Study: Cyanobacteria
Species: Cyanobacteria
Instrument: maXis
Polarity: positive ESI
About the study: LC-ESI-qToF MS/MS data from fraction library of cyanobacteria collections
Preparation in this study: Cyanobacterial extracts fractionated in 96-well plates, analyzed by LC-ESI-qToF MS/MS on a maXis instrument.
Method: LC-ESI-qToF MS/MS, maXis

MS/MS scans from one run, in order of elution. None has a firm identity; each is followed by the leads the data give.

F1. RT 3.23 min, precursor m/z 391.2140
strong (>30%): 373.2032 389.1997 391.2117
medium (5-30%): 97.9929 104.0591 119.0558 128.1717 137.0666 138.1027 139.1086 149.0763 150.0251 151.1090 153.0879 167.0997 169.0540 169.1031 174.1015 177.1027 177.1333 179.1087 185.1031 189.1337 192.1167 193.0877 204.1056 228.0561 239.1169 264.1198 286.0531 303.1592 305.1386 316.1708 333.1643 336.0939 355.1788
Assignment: Tentative composition C22H31O6+. This scan alone may not settle the call. Some main peaks are unassigned, so the spectrum may be mixed.

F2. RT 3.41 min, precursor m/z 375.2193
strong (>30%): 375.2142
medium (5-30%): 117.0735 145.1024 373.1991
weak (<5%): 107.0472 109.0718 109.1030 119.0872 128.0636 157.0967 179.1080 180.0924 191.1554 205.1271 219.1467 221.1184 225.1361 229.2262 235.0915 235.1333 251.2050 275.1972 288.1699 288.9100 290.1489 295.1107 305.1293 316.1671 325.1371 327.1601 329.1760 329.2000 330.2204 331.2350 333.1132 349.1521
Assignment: Tentative composition C22H31O5+. This scan alone may not settle the call.

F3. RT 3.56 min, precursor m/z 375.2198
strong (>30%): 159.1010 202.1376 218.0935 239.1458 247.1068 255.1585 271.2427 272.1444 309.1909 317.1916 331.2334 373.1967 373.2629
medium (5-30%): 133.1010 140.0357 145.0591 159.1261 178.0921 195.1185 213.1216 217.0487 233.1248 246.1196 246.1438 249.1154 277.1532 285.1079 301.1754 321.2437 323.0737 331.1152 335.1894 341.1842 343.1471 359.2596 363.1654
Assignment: Tentative composition C22H31O5+. This scan alone may not settle the call. Some main peaks are unassigned, so the spectrum may be mixed.

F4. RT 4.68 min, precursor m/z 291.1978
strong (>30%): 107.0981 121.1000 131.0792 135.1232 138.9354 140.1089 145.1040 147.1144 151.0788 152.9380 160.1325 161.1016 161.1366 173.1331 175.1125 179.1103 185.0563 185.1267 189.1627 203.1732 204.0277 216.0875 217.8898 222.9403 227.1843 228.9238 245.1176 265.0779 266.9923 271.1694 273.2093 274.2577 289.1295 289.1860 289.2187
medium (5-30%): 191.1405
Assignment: Tentative composition C18H27O3+. This scan alone may not settle the call.

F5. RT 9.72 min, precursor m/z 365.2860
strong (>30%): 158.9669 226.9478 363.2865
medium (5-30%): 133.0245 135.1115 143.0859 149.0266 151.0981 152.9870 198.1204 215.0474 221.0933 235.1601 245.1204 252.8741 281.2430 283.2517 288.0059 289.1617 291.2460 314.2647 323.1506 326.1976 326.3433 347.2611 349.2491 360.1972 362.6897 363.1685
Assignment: Tentative composition C24H38NaO+. Another ion of the same compound would help confirm this.

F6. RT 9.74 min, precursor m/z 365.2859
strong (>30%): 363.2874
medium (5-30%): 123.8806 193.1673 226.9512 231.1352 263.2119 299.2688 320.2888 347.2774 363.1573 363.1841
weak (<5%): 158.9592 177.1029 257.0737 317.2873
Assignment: Tentative composition C24H38NaO+. Another ion of the same compound would help confirm this.

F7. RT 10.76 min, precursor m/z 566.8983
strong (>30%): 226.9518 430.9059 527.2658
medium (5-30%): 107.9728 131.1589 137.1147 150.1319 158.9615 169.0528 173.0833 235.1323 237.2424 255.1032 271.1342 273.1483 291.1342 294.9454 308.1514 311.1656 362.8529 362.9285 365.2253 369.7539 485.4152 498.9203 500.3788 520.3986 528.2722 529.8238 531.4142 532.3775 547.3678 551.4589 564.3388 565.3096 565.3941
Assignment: Reads as inorganic or metal-containing ion. This scan alone may not settle the call. Estimated probability 0.62.

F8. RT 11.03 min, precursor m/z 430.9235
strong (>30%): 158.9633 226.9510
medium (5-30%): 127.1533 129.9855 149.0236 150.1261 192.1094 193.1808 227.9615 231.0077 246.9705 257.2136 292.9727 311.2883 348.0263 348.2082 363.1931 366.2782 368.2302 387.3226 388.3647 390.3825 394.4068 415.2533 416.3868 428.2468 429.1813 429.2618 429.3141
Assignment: Reads as inorganic or metal-containing ion. This scan alone may not settle the call. Estimated probability 0.64.
